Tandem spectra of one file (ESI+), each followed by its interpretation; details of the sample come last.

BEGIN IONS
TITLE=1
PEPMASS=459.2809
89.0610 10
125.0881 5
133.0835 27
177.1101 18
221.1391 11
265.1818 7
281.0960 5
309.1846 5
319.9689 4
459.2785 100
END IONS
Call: Ion formula probably C20H43O11+. Eluted at 158 s.

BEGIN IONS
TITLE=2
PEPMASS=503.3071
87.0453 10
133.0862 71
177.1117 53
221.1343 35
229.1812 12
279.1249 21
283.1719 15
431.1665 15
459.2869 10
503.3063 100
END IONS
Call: The ion is C22H47O12+. A better scan would help confirm this. Eluted at 158 s.

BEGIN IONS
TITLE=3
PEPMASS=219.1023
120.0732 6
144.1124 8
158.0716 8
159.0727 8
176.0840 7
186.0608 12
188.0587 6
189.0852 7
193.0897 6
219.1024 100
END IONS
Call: Ion formula probably C13H15O3+. A better scan would help confirm this. Eluted at 158 s.

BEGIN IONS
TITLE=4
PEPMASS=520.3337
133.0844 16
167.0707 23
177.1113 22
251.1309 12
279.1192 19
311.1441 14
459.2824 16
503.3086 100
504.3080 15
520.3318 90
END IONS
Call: Likely undecaethylene glycol, OCCOCCOCCOCCOCCOCCOCCOCCOCCOCCOCCO (C22H46O12, [M+NH4]+). A better scan would help confirm this. Confidence 0.87. Eluted at 159 s.
Chance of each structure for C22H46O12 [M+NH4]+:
- 87% undecaethylene glycol, OCCOCCOCCOCCOCCOCCOCCOCCOCCOCCOCCO
- 13% other

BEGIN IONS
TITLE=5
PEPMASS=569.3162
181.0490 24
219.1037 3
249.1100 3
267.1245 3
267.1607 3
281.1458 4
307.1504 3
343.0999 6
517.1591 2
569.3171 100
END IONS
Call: [M+Na]+ of C24H50O13; best candidate, uncertain: dodecaethylene glycol, OCCOCCOCCOCCOCCOCCOCCOCCOCCOCCOCCOCCO. Another ion of the same compound would help confirm this. Confidence 0.50. Eluted at 159 s.

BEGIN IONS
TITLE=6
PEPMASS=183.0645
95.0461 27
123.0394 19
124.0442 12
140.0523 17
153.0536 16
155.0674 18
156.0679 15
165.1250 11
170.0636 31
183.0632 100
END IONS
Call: The ion is C9H11O4+. A better scan would help confirm this. Eluted at 160 s.

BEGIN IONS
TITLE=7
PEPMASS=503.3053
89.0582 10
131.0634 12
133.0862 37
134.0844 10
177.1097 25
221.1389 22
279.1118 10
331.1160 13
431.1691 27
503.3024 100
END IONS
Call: Likely undecaethylene glycol, OCCOCCOCCOCCOCCOCCOCCOCCOCCOCCOCCO (C22H46O12, [M+H]+). Eluted at 160 s.

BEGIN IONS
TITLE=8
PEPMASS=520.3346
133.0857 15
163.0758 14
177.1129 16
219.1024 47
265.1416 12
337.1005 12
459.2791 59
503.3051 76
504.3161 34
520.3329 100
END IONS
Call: Likely undecaethylene glycol, OCCOCCOCCOCCOCCOCCOCCOCCOCCOCCOCCO (C22H46O12, [M+NH4]+). A better scan would help confirm this. Confidence 0.86. Eluted at 160 s.
Chance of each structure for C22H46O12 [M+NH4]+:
- 86% undecaethylene glycol, OCCOCCOCCOCCOCCOCCOCCOCCOCCOCCOCCO
- 14% other

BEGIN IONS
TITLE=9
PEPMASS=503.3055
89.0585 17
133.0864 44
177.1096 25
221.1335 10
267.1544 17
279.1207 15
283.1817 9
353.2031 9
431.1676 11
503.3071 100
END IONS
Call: Likely undecaethylene glycol, OCCOCCOCCOCCOCCOCCOCCOCCOCCOCCOCCO (C22H46O12, [M+H]+). Eluted at 161 s.

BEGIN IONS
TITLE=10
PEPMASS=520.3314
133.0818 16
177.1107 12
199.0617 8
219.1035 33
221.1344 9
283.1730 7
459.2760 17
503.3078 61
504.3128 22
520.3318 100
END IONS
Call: The ion is C22H50NO12+. Likely class: Organooxygen compounds. A better scan would help confirm this. Confidence 0.96. Eluted at 161 s.

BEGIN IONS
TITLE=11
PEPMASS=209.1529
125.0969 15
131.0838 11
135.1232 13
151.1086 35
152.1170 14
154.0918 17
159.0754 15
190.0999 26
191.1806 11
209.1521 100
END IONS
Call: The ion is C13H21O2+. A better scan would help confirm this. Eluted at 162 s.

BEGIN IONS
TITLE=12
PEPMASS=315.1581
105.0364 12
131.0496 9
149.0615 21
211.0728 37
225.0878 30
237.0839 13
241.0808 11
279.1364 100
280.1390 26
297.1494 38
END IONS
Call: Likely formula C19H22O4 ([M+H]+, ion C19H23O4+). Some main peaks are unassigned, so the spectrum may be mixed. Eluted at 162 s.

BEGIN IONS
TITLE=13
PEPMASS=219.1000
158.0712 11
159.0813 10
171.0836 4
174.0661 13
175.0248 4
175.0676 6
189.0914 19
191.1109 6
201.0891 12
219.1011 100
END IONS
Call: Ion formula probably C13H15O3+. Confidence 0.81. Eluted at 163 s.

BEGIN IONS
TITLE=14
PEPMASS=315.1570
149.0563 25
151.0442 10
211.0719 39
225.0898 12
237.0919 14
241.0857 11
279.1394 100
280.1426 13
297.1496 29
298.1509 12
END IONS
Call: Ion formula probably C19H23O4+. Confidence 0.83. Eluted at 163 s.

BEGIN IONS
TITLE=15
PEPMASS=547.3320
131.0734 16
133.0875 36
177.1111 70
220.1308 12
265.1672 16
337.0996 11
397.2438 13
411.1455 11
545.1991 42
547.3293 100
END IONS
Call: Likely dodecaethylene glycol, OCCOCCOCCOCCOCCOCCOCCOCCOCCOCCOCCOCCO (C24H50O13, [M+H]+). Eluted at 166 s.

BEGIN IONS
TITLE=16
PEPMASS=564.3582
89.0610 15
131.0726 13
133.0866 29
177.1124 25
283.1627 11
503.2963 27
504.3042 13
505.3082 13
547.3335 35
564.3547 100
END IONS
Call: Ion formula probably C24H54NO13+. Eluted at 166 s.

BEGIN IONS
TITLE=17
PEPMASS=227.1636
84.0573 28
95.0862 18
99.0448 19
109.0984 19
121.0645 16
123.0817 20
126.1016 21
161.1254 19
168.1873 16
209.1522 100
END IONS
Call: Likely formula C13H22O3 ([M+H]+, ion C13H23O3+). Confidence 0.72. Eluted at 168 s.
Chance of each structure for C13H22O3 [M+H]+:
- 7% CC1=C(C)C(=O)CC(C(C)C(O)C(C)C)O1
- 5% 3-(1-Hydroxyoctyl)-5-methyl-2(5H)-furanone, CCCCCCCC(O)C1=CC(C)OC1=O
- 3% CC12CCC(O)C(C)(C)C13CCC(C2)OO3
- 85% other

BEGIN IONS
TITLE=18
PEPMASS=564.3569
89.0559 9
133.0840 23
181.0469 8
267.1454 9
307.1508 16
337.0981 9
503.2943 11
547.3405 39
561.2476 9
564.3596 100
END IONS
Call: Ion formula probably C24H54NO13+. Eluted at 168 s.

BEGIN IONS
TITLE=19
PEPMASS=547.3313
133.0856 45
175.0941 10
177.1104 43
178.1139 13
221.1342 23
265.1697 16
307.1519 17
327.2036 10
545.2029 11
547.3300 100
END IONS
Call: The ion is C24H51O13+. A better scan would help confirm this. Eluted at 169 s.

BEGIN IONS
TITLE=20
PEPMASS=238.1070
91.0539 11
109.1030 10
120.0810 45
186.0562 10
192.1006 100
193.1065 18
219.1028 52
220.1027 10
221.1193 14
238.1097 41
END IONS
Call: Tentatively N-lactoyl-phenylalanine, CC(O)C(=O)NC(Cc1ccccc1)C(=O)O or a related isomer (C12H15NO4, [M+H]+). Likely class: Carboxylic acids and derivatives. Confidence 0.58. Eluted at 169 s.
Chance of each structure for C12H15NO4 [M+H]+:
- 23% N-lactoyl-phenylalanine, CC(O)C(=O)NC(Cc1ccccc1)C(=O)O
- 5% 3-hydroxypropionyl phenylalanine, O=C(CCO)NC(Cc1ccccc1)C(=O)O
- 72% other

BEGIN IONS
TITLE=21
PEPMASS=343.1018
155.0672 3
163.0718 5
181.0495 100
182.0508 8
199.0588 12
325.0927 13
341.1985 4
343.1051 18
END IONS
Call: Likely formula C15H18O9 ([M+H]+, ion C15H19O9+). A better scan would help confirm this. Confidence 0.76. Eluted at 170 s.

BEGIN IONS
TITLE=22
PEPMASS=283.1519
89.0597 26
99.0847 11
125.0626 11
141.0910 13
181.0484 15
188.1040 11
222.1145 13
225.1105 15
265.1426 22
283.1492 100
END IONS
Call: Formula candidates: C15H23O5+ (49% of fragment height). The first would be C15H22O5 as [M+H]+. Mass differences fit H2O to 265.1426. Fragments with one fitting formula: 89.0597 C4H9O2+. Commonly read as 89.0597 (polyethylene glycol unit), though other structures fit. Eluted at 170 s.

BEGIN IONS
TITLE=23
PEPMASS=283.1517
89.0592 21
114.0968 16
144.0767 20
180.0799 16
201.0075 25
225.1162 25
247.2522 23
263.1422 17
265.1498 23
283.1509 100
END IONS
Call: Ion formula probably C15H23O5+. A better scan would help confirm this. Some main peaks are unassigned, so the spectrum may be mixed. Eluted at 172 s.

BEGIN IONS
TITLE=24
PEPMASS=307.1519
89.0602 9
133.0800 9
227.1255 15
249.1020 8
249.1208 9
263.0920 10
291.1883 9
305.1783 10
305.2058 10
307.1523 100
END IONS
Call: Ion formula probably C17H23O5+. A better scan would help confirm this. Eluted at 172 s.

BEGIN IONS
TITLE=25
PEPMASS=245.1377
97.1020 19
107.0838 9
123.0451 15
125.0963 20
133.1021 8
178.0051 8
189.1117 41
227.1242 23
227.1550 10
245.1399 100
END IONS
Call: Likely formula C12H20O5 ([M+H]+, ion C12H21O5+). A better scan would help confirm this. Confidence 0.79. Eluted at 173 s.
Chance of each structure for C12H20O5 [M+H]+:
- 10% 6-Oxododecanedioic acid, O=C(O)CCCCCC(=O)CCCCC(=O)O
- 90% other

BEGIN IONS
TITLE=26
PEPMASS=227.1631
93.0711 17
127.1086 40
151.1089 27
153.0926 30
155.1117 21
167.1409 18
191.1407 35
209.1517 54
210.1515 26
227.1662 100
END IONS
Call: Mass differences fit H2O to 209.1517, C2H4O2 to 167.1409. Eluted at 173 s.

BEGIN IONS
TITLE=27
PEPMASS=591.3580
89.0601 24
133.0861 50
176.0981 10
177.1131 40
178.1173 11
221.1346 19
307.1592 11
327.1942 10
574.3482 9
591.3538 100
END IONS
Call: Likely HO-PEG13-OH, OCCOCCOCCOCCOCCOCCOCCOCCOCCOCCOCCOCCOCCO (C26H54O14, [M+H]+). Eluted at 173 s.

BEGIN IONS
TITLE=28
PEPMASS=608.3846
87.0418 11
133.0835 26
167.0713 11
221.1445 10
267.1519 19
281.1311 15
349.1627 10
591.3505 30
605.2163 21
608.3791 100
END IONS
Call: The ion is C26H58NO14+. A better scan would help confirm this. Eluted at 174 s.

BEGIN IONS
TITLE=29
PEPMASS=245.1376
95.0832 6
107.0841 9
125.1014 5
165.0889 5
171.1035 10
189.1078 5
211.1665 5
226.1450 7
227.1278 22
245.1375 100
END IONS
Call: Ion formula probably C12H21O5+. A better scan would help confirm this. Eluted at 174 s.

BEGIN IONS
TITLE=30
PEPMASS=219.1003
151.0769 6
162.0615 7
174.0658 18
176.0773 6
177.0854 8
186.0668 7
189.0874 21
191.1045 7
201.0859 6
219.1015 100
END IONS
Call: The ion is C13H15O3+. A better scan would help confirm this. Eluted at 175 s.

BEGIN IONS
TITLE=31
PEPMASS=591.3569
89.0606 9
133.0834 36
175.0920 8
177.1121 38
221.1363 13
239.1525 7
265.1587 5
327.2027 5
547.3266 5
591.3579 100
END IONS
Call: Likely HO-PEG13-OH, OCCOCCOCCOCCOCCOCCOCCOCCOCCOCCOCCOCCOCCO (C26H54O14, [M+H]+). Likely class: Organooxygen compounds. Confidence 0.83. Eluted at 175 s.
Chance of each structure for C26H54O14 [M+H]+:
- 83% HO-PEG13-OH, OCCOCCOCCOCCOCCOCCOCCOCCOCCOCCOCCOCCOCCO
- 17% other

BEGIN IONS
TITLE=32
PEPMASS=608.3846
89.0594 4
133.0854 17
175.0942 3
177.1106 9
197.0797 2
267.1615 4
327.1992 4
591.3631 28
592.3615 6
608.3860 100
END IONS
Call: The ion is C26H58NO14+. Confidence 0.97. Eluted at 176 s.

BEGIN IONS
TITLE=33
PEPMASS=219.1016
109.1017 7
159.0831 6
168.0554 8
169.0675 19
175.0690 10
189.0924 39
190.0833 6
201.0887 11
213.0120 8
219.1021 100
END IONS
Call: The ion is C13H15O3+. A better scan would help confirm this. Eluted at 176 s.

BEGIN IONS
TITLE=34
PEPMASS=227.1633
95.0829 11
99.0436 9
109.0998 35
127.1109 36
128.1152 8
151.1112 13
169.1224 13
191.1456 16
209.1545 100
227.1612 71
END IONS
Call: Formula candidates: C13H23O3+ (57% of fragment height). Eluted at 177 s.

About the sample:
Organism: Homo sapiens
MS platform: maXis
Preparation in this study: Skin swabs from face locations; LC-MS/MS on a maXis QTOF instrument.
Treatment: Colgate facial cleanser
Time: day 1, 4 hours after first use
Material: facial skin swab
Title: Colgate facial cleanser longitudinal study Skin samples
